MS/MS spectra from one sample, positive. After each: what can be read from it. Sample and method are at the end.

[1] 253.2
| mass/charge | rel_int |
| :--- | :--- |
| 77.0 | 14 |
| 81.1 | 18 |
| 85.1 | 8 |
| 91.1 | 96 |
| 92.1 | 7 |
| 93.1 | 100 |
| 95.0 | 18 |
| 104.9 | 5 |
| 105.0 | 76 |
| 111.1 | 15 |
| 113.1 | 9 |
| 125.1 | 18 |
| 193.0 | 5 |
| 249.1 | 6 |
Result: Best ion formula, uncertain: C15H25O3+. tR 3.1 min.

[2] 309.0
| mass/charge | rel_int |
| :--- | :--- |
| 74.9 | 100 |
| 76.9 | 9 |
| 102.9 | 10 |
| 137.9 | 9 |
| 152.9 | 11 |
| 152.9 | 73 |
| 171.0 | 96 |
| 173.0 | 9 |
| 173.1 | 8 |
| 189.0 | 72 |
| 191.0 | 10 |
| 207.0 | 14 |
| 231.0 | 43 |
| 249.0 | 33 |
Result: Reads as inorganic or metal-containing ion. tR 3.4 min.

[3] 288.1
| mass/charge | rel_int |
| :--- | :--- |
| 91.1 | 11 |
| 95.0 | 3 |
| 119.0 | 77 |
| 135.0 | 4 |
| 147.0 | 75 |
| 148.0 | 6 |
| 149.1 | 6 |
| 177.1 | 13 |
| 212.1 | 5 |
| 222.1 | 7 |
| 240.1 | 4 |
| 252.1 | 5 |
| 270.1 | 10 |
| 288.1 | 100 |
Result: Ion C16H18NO4+, likely [M+H]+ of C16H17NO4; structure open. tR 0.9 min.

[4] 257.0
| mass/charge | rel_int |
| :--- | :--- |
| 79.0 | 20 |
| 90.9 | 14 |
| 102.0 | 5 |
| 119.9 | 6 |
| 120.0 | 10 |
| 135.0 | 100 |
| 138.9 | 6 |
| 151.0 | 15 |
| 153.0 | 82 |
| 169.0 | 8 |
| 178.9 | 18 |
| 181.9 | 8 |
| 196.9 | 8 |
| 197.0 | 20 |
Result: Reads as inorganic or metal-containing ion. tR 2.2 min.

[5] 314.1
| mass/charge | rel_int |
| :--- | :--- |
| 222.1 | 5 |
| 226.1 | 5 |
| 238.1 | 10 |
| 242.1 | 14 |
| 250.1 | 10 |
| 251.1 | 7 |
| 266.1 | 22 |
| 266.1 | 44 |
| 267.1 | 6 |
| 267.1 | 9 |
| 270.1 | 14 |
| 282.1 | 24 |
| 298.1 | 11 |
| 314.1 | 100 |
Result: Ion C18H20NO4+, likely [M+H]+ of C18H19NO4; structure open. tR 2.0 min.

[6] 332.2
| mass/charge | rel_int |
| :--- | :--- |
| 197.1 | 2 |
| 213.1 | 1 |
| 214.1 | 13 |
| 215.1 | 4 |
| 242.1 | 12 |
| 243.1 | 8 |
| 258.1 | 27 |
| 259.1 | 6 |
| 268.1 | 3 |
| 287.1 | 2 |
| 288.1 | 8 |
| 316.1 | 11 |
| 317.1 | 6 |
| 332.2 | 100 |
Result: Best ion formula, uncertain: C18H22NO5+. tR 2.0 min.

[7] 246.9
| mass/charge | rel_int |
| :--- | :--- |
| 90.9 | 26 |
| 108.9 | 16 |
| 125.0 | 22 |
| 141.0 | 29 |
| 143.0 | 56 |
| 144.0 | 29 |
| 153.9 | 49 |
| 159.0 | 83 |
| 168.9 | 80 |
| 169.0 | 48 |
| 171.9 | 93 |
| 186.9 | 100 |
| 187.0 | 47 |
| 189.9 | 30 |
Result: Reads as inorganic or metal-containing ion. A better scan would help confirm this. tR 3.3 min.

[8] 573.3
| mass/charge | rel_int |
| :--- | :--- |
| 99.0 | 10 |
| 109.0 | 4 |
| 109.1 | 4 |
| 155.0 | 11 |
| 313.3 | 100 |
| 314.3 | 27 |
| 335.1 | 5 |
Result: Likely the lipid LPI 16:0 (C25H49O12P, [M+H]+). tR 3.8 min.

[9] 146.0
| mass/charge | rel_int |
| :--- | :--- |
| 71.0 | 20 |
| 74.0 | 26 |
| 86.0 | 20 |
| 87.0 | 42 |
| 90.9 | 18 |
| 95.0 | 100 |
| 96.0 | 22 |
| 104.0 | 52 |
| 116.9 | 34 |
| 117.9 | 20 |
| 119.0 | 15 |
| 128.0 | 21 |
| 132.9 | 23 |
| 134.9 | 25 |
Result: Reads as inorganic or metal-containing ion. A better scan would help confirm this. tR 3.8 min.

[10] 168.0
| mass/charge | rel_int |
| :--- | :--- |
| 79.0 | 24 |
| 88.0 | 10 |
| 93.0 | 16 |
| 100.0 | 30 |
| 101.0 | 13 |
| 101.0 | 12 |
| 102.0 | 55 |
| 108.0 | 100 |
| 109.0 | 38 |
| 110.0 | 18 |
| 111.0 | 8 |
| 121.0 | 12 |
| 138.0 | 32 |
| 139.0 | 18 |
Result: Probably not a sample metabolite as such: magnesium adduct ion, MgC5H8N2OS+. tR 1.3 min.

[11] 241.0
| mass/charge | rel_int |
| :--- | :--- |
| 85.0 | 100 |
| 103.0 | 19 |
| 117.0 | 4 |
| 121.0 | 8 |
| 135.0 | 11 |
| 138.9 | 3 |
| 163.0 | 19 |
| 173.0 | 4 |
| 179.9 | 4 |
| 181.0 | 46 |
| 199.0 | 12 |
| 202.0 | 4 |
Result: Reads as inorganic or metal-containing ion. tR 0.6 min.

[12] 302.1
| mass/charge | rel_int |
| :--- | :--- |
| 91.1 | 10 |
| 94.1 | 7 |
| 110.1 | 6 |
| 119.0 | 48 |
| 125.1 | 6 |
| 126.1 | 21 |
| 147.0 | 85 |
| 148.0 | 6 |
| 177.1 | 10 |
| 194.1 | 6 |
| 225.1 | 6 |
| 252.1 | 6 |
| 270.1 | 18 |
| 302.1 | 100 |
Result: [M+H]+ of C17H19NO4, probably hipppamine, COC1C=C2CCN3Cc4cc5c(cc4C(C1O)C23)OCO5. tR 1.9 min.
Possible structures for C17H19NO4 [M+H]+ (probability): hipppamine, COC1C=C2CCN3Cc4cc5c(cc4C(C1O)C23)OCO5 (75%) | not listed (25%)

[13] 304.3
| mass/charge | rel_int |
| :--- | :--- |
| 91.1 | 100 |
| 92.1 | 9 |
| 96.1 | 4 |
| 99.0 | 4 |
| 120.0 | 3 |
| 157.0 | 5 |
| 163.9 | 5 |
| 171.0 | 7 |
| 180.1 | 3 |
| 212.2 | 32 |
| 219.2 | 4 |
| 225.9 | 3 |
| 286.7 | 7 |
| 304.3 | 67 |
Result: Best ion formula, uncertain: C21H38N+. A better scan would help confirm this. tR 3.7 min.

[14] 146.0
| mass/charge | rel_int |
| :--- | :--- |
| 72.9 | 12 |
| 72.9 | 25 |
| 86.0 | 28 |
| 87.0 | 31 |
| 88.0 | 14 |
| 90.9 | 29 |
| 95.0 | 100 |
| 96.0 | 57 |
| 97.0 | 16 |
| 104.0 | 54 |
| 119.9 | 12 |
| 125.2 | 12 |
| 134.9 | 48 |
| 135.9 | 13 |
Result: Reads as inorganic or metal-containing ion. A better scan would help confirm this. tR 2.8 min.

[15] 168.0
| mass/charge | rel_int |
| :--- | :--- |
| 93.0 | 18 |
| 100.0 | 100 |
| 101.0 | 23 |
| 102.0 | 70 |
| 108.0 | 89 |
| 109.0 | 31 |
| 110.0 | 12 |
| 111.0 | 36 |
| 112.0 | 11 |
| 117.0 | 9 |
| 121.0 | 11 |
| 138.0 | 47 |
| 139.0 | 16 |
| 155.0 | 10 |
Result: Probably not a sample metabolite as such: magnesium adduct ion, MgC5H8N2OS+. tR 2.3 min.

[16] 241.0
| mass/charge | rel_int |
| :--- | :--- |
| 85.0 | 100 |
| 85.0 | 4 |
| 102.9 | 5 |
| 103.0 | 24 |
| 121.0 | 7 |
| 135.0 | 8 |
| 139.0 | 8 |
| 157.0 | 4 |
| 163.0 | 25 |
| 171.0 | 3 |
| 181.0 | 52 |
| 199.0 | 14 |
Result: Reads as inorganic or metal-containing ion. tR 1.2 min.

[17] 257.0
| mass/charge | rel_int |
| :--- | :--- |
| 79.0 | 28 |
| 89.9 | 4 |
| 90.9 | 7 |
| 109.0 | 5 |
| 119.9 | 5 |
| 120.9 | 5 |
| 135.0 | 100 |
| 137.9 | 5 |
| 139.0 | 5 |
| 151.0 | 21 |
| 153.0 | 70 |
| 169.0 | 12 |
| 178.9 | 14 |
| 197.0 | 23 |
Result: Reads as inorganic or metal-containing ion. tR 0.6 min.

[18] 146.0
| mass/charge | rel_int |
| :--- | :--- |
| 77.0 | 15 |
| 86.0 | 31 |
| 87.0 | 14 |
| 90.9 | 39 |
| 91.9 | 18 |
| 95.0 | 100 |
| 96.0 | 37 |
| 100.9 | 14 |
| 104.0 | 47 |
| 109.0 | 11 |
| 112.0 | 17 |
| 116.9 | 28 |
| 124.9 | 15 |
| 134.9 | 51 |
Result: Reads as inorganic or metal-containing ion. A better scan would help confirm this. tR 0.8 min.

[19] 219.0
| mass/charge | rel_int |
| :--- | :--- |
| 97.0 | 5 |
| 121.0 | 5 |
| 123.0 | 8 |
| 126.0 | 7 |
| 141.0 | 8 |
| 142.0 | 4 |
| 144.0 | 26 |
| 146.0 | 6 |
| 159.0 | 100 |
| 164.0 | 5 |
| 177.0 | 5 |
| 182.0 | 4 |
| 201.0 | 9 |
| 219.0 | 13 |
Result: Reads as inorganic or metal-containing ion. A better scan would help confirm this. tR 1.2 min.

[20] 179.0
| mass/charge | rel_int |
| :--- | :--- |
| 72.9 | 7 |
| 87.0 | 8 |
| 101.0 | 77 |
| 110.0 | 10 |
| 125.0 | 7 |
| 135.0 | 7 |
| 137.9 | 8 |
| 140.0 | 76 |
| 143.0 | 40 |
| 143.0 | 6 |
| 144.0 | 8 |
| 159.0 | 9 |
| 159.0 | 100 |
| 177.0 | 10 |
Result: Best ion formula, uncertain: C4H12NaO2S2+. A better scan would help confirm this. tR 1.1 min.

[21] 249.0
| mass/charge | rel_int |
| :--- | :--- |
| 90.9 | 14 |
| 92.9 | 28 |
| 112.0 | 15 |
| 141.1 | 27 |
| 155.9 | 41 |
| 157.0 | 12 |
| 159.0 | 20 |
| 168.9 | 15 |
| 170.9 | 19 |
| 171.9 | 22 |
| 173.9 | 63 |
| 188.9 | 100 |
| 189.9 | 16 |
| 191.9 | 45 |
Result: Reads as inorganic or metal-containing ion. A better scan would help confirm this. tR 3.3 min.

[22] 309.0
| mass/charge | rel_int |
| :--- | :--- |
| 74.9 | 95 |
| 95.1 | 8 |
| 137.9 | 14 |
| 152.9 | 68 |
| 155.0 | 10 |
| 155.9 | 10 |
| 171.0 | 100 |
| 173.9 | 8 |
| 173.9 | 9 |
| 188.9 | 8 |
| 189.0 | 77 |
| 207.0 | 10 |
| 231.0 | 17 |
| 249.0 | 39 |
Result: Reads as inorganic or metal-containing ion. tR 2.7 min.

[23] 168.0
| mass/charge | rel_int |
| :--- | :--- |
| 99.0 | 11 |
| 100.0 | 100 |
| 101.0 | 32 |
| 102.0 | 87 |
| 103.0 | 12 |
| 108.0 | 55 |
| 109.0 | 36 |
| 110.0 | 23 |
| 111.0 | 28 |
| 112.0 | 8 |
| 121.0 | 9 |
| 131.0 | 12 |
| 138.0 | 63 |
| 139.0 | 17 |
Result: Probably not a sample metabolite as such: magnesium adduct ion, MgC5H8N2OS+. tR 0.7 min.

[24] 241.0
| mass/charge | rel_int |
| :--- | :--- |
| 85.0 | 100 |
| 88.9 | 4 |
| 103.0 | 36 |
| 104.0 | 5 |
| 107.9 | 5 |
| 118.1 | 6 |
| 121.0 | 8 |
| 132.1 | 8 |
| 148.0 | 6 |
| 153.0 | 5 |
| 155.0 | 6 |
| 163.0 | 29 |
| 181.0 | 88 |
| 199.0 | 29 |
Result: Reads as inorganic or metal-containing ion. tR 2.0 min.

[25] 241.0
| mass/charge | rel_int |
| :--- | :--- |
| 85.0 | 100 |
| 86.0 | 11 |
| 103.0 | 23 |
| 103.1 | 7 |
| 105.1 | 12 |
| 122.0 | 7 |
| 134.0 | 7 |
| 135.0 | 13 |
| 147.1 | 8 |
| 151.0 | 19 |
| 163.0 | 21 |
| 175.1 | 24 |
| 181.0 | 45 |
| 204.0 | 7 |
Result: Reads as inorganic or metal-containing ion. A better scan would help confirm this. tR 2.5 min.

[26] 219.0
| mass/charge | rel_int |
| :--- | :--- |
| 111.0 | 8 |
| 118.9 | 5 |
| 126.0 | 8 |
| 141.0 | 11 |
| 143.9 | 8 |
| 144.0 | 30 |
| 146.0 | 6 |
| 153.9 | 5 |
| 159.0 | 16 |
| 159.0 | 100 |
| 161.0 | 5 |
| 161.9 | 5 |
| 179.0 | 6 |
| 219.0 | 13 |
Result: Reads as inorganic or metal-containing ion. A better scan would help confirm this. tR 2.4 min.

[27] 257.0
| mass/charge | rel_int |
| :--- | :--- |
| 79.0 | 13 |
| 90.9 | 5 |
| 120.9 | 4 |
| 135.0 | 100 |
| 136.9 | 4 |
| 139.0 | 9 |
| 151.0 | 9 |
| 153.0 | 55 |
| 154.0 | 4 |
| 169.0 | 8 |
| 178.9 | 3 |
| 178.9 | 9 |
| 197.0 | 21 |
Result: Reads as inorganic or metal-containing ion. tR 1.6 min.

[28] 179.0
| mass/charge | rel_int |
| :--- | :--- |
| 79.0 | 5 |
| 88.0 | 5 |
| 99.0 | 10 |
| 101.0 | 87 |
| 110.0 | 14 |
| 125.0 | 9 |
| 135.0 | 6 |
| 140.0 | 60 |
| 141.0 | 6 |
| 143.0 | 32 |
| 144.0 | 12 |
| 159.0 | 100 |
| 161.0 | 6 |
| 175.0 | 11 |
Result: Ion formula C4H12NaO2S2+; adduct and structure open. This ion alone may not settle the call. tR 0.6 min.

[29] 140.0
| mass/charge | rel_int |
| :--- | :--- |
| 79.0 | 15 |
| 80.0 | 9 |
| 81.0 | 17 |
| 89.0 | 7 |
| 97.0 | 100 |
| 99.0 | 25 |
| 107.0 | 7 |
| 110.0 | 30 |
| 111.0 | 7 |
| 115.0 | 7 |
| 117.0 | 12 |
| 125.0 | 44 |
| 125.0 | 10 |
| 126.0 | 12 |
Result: Best ion formula, uncertain: C2H7NO4P+. A better scan would help confirm this. tR 0.5 min.

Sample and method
MS platform: Maxis II HD Bruker q-TOF
Study design: A library of pure natural product standards isolated from various species was analyzed by untargeted LC-MS/MS in positive ion mode to build spectral libraries. of 96-well plates were pooled by column, and blank runs are included.
Sample: run type: standard
Dataset: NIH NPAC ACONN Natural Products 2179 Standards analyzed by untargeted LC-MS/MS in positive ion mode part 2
